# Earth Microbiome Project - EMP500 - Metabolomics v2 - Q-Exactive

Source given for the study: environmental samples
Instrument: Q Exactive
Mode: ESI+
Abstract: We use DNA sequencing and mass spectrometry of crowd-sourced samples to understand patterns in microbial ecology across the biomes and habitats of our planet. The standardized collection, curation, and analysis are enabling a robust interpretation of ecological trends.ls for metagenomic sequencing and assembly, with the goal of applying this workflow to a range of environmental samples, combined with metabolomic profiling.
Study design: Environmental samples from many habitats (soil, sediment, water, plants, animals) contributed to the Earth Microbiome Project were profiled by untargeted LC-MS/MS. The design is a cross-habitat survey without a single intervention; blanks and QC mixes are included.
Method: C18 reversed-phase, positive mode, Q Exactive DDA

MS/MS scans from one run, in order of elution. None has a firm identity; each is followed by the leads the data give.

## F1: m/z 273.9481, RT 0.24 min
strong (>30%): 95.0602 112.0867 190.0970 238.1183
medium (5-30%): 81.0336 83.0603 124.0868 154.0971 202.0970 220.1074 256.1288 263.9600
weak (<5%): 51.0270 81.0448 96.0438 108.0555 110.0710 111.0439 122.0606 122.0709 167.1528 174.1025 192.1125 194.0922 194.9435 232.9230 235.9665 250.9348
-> No confident formula. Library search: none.

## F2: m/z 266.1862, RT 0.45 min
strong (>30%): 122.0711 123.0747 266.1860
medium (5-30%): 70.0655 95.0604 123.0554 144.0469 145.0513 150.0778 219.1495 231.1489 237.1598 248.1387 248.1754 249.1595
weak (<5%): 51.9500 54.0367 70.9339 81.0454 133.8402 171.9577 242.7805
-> Tentative composition C14H24N3O2+. Confidence 0.56.
Peak formulas, by exact mass: 70.0655 = C4H8N+ | 81.0454 = C4H5N2+ | 95.0604 = C5H7N2+ | 122.0711 = C6H8N3+ | 123.0554 = C6H7N2O+ | 150.0778 = C8H10N2O+• | 219.1495 = C13H19N2O+ (CH5NO lost) | 231.1489 = C14H19N2O+ (H2O + NH3 lost) | 237.1598 = C13H21N2O2+ (CH3N lost) | 248.1754 = C14H22N3O+ (H2O lost) | 249.1595 = C14H21N2O2+ (NH3 lost) | 266.1860 = C14H24N3O2+ (precursor)

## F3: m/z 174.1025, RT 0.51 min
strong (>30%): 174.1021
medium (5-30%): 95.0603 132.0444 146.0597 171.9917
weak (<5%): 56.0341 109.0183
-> Tentative composition C10H12N3+.

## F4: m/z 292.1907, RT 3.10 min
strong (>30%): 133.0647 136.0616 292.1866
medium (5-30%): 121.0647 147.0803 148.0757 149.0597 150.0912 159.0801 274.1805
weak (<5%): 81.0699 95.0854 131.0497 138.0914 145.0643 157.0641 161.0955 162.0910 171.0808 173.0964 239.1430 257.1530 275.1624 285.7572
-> Neutral losses: H2O to 274.1805. Fragments with one fitting formula: 159.0801 C11H11O+, 150.0912 C9H12NO+, 121.0647 C8H9O+. No confident formula. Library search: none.

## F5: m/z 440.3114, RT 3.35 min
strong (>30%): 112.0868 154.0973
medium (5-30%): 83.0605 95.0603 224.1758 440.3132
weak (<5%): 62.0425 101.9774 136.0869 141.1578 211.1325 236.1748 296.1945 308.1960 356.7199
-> Tentative composition C23H42N3O5+. Another ion of the same compound would help confirm this. Confidence 0.77.
Peak formulas, by exact mass: 83.0605 = C4H7N2+ | 95.0603 = C5H7N2+ | 112.0868 = C5H10N3+ | 154.0973 = C7H12N3O+ | 224.1758 = C12H22N3O+ | 440.3132 = C23H42N3O5+ (precursor)

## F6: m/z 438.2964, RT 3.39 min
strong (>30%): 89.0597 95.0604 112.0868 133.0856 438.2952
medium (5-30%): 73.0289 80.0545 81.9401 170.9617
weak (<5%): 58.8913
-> Candidate ion formulas, none certain: C23H40N3O5+, score 0.58. Top candidate: [M+H]+ of C23H39N3O5. Assuming C23H40N3O5+: main product ions: 112.0868 C5H10N3+, 95.0604 C5H7N2+, 73.0289 C3H5O2+. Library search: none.

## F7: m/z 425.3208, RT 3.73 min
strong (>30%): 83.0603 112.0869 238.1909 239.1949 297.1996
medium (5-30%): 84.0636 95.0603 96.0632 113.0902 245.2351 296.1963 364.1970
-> Fragments with one fitting formula: 112.0869 C5H10N3+, 95.0603 C5H7N2+, 83.0603 C4H7N2+. No confident formula. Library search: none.

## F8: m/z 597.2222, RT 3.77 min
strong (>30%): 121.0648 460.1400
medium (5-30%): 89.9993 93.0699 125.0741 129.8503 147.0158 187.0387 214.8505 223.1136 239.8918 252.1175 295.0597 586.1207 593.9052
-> Ion C34H33N2O8+, likely [M+H]+ of C34H32N2O8; structure open. This scan alone may not settle the call. Confidence 0.91.
Ranked candidates for C34H32N2O8 [M+H]+: 0.47 Cannabisin B, O=C(NCCc1ccc(O)cc1)C1=Cc2cc(O)c(O)cc2C(c2ccc(O)c(O)c2)C1C(=O)NCCc1ccc(O)cc1 | 0.04 O=C(C=C1c2ccc(O)c(O)c2C(c2ccc(O)c(O)c2)C1C(=O)NCCc1ccc(O)cc1)NCCc1ccc(O)cc1 | 0.03 O=C(C=C1c2cc(O)c(O)cc2C(c2ccc(O)c(O)c2)C1C(=O)NCCc1ccc(O)cc1)NCCc1ccc(O)cc1 | 0.03 O=C(NCCc1ccc(O)cc1)C1C(=Cc2ccc(O)c(O)c2)C(=O)N(CCc2ccc(O)cc2)C1c1ccc(O)c(O)c1 | 0.43 something else
Peak formulas, by exact mass: 93.0699 = C7H9+ | 121.0648 = C8H9O+ | 187.0387 = C11H7O3+ | 295.0597 = C17H11O5+ | 460.1400 = C26H22NO7+

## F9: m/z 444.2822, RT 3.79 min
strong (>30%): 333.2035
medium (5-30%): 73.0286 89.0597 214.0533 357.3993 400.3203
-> Tentative composition C23H39N3NaO4+. Another ion of the same compound would help confirm this. Confidence 0.52.
Peak formulas, by exact mass: 73.0286 = C3H5O2+ | 333.2035 = C18H30NaO4+

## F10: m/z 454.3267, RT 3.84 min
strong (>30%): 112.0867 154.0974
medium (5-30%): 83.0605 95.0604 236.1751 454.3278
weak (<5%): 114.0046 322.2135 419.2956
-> Tentative composition C24H44N3O5+. This scan alone may not settle the call. Confidence 0.76.
Peak formulas, by exact mass: 83.0605 = C4H7N2+ | 95.0604 = C5H7N2+ | 112.0867 = C5H10N3+ | 154.0974 = C7H12N3O+ | 236.1751 = C13H22N3O+ | 454.3278 = C24H44N3O5+ (precursor)

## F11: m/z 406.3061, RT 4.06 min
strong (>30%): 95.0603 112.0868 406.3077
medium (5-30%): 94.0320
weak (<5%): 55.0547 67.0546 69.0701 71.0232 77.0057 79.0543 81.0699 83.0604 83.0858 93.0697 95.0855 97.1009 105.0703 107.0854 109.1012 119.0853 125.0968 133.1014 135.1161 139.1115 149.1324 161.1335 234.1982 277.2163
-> Ion C23H40N3O3+, likely [M+H]+ of C23H39N3O3; structure open. Confidence 0.73.
Peak formulas, by exact mass: 67.0546 = C5H7+ | 69.0701 = C5H9+ | 81.0699 = C6H9+ | 93.0697 = C7H9+ | 95.0603 = C5H7N2+ | 95.0855 = C7H11+ | 112.0868 = C5H10N3+ | 406.3077 = C23H40N3O3+ (precursor)

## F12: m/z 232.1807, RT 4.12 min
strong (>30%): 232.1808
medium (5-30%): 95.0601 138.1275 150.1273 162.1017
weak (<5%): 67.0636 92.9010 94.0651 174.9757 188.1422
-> Ion C14H22N3+, likely [M+H]+ of C14H21N3; structure open. Confidence 0.82.
Peak formulas, by exact mass: 94.0651 = C6H8N+ | 95.0601 = C5H7N2+ | 138.1275 = C9H16N+ (C5H6N2 lost) | 150.1273 = C10H16N+ (C4H6N2 lost) | 162.1017 = C9H12N3+ (C5H10 lost) | 232.1808 = C14H22N3+ (precursor)

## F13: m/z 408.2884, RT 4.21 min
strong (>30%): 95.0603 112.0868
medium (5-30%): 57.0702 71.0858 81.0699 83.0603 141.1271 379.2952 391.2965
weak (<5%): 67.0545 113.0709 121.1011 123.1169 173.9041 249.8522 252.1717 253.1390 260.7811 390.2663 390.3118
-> Fragments with one fitting formula: 141.1271 C9H17O+, 112.0868 C5H10N3+, 95.0603 C5H7N2+, 83.0603 C4H7N2+, 81.0699 C6H9+, 71.0858 C5H11+, 57.0702 C4H9+. No confident formula. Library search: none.

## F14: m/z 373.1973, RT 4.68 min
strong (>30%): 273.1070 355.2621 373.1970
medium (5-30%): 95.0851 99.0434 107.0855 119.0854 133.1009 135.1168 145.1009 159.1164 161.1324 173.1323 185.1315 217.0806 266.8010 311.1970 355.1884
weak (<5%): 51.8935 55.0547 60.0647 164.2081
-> Tentative composition C20H30NaO5+. This scan alone may not settle the call.

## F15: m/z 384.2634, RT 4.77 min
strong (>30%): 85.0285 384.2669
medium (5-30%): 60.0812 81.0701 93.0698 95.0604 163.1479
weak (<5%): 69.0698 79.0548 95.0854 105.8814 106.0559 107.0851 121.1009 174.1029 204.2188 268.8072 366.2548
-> Candidate ion formulas, none certain: C23H34N3O2+, score 0.67. Top candidate: [M+H]+ of C23H33N3O2. Assuming C23H34N3O2+: fragments: 366.2548 C23H32N3O+, 174.1029 C10H12N3+, 163.1479 C12H19+, 107.0851 C8H11+, 95.0854 C7H11+, 95.0604 C5H7N2+, 93.0698 C7H9+, 85.0285 C4H5O2+, 81.0701 C6H9+, 79.0548 C6H7+, 69.0698 C5H9+, 60.0812 C3H10N+. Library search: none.

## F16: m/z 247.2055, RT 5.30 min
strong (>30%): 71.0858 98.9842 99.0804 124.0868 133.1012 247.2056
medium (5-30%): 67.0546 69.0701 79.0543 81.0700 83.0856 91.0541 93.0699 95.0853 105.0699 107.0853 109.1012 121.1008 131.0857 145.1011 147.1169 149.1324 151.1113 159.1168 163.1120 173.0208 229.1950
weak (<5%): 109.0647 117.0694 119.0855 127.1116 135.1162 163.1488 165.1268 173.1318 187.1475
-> The ion is C17H27O+. Confidence 1.00.
Peak formulas, by exact mass: 67.0546 = C5H7+ | 69.0701 = C5H9+ | 71.0858 = C5H11+ | 79.0543 = C6H7+ | 81.0700 = C6H9+ | 83.0856 = C6H11+ | 91.0541 = C7H7+ | 93.0699 = C7H9+ | 95.0853 = C7H11+ | 99.0804 = C6H11O+ | 105.0699 = C8H9+ | 107.0853 = C8H11+ | 109.0647 = C7H9O+ | 109.1012 = C8H13+ | 117.0694 = C9H9+ | 119.0855 = C9H11+ | 127.1116 = C8H15O+ | 131.0857 = C10H11+ | 133.1012 = C10H13+ | 135.1162 = C10H15+ | 145.1011 = C11H13+ | 147.1169 = C11H15+ | 149.1324 = C11H17+ (C6H10O lost) | 151.1113 = C10H15O+ (C7H12 lost) | 159.1168 = C12H15+ (C5H12O lost) | 163.1120 = C11H15O+ (C6H12 lost) | 165.1268 = C11H17O+ (C6H10 lost) | 173.1318 = C13H17+ (C4H10O lost) | 187.1475 = C14H19+ (C3H8O lost) | 229.1950 = C17H25+ (H2O lost) | 247.2056 = C17H27O+ (precursor)
